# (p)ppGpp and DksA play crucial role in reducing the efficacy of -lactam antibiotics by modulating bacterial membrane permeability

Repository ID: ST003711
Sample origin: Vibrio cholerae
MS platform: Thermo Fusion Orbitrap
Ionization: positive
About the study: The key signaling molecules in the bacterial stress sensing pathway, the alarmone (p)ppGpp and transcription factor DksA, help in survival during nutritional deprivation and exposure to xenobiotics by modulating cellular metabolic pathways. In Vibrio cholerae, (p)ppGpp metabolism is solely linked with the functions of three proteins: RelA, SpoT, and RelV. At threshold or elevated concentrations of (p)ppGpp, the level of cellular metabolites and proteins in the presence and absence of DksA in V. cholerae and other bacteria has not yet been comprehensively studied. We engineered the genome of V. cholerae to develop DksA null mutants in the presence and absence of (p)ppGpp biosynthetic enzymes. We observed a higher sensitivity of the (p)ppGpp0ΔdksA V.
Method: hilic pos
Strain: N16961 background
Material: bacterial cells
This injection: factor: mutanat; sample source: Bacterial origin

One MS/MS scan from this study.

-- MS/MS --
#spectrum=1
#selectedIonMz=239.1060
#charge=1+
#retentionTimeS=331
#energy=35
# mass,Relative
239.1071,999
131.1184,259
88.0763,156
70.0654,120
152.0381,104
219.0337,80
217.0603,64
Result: Likely 4-(2-Hydroxyethyl)-1-piperazineethanesulfonic acid, O=S(=O)(O)CCN1CCN(CCO)CC1 (C8H18N2O4S, [M+H]+).
Assigned peaks: 239.1071 C8H19N2O4S+ precursor; 152.0381 C4H10NO3S+; 131.1184 C6H15N2O+ from *N1CCN(CCO)CC1; 88.0763 C4H10NO+; 70.0654 C4H8N+
Structure candidates for C8H18N2O4S [M+H]+, most likely first: 4-(2-Hydroxyethyl)-1-piperazineethanesulfonic acid, O=S(=O)(O)CCN1CCN(CCO)CC1 (78%); something else (22%)
